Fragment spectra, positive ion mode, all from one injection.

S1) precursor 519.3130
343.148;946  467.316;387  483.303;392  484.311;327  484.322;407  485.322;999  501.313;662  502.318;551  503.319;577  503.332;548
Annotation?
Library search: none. Formula: undetermined. It comes off at 282 s.

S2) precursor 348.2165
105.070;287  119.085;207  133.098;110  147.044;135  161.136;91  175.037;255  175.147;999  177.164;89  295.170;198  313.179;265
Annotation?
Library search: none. Formula: undetermined. Precursor loses H2O + NH3 to 313.179. By mass alone: 119.085 C9H11+, 105.070 C8H9+. It comes off at 291 s.

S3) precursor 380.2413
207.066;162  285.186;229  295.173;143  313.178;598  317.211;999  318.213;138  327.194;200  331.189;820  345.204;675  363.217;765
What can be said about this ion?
The ion is C21H34NO5+. Another ion of the same compound would help confirm this. It comes off at 289 s.

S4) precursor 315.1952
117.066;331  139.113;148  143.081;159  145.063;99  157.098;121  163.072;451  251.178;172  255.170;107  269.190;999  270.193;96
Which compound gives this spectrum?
Best ion formula, uncertain: C20H27O3+. It comes off at 282 s.

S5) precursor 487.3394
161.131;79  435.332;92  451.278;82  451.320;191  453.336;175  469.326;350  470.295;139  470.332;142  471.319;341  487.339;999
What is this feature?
The ion is C30H47O5+. It comes off at 286 s.

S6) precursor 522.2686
211.111;98  267.173;185[C19H23O+]  277.156;120[C20H21O+]  283.169;153  295.168;620[C20H23O2+]  311.162;191[C20H23O3+]  313.179;999  314.182;155  345.169;350[C20H25O5+]  387.179;150[C22H27O6+]
What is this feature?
Best ion formula, uncertain: C27H40NO9+. It comes off at 286 s.

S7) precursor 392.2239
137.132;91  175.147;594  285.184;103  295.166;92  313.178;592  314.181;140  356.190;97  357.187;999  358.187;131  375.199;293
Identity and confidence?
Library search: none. Ranked ion formulas (unconfirmed): C22H34NO3S+ 0.55. The first would be C22H33NO3S as [M+H]+. Under C22H34NO3S+: peaks explained: 357.187 C22H29O2S+, 313.178 C20H25O3+, 295.166 C20H23O2+, 175.147 C13H19+, 137.132 C10H17+. Precursor loses H2O + NH3 to 357.187. It comes off at 284 s.

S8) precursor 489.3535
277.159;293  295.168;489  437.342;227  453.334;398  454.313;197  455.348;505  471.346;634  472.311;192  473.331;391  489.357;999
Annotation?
Best ion formula, uncertain: C30H49O5+. It comes off at 288 s.

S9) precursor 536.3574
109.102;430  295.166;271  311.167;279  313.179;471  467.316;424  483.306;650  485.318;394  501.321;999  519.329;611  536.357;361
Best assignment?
Best ion formula, uncertain: C30H50NO7+. A better scan would help confirm this. It comes off at 283 s.

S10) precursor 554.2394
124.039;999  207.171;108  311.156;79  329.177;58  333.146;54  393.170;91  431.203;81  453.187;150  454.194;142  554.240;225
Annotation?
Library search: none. Formula: undetermined. By mass alone: 124.039 C6H6NO2+. It comes off at 288 s.

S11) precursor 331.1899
105.069;398[C8H9+]  119.085;200[C9H11+]  133.102;118  147.046;122  161.133;125  175.038;315[C10H7O3+]  175.148;999[C13H19+]  267.170;105  295.167;160[C20H23O2+ loss of 2 H2O]  313.179;221[C20H25O3+ loss of H2O]
Which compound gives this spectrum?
Ion C20H27O4+, likely [M+H]+ of C20H26O4; structure open. It comes off at 293 s.

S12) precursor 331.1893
105.069;372[C8H9+]  119.086;302[C9H11+]  133.098;131  147.114;102  161.130;90  173.132;101[C13H17+]  175.038;325[C10H7O3+]  175.147;999[C13H19+]  271.166;82  295.167;101[C20H23O2+ loss of 2 H2O]
What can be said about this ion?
Ion C20H27O4+, likely [M+H]+ of C20H26O4; structure open. A better scan would help confirm this. It comes off at 292 s.

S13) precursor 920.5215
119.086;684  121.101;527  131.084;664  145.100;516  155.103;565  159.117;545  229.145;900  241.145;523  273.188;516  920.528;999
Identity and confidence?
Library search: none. Formula: undetermined. By mass alone: 145.100 C11H13+, 131.084 C10H11+. It comes off at 287 s.

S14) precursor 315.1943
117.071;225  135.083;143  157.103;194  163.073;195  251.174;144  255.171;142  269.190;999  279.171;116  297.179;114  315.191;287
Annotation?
The ion is C20H27O3+. It comes off at 284 s.

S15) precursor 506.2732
251.178;67[C19H23+]  269.189;80[C19H25O+]  279.173;999[C20H23O+]  280.175;101  295.167;72[C20H23O2+]  297.184;265[C20H25O2+]  313.179;126[C20H25O3+]  471.343;98  489.349;75  506.273;63[precursor]
What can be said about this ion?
Ion C27H40NO8+, likely [M+NH4]+ of C27H36O8; structure open. It comes off at 285 s.

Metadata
Sample origin: Euphorbia abdelkuri
Instrument: maXis
Setting: botanical garden greenhouse
Material: whole plant, pooled specimens
Method: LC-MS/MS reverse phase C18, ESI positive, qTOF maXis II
Extract: ethyl acetate then acetonitrile
Study: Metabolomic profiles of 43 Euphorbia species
Tags: Euphorbia, LC-MS
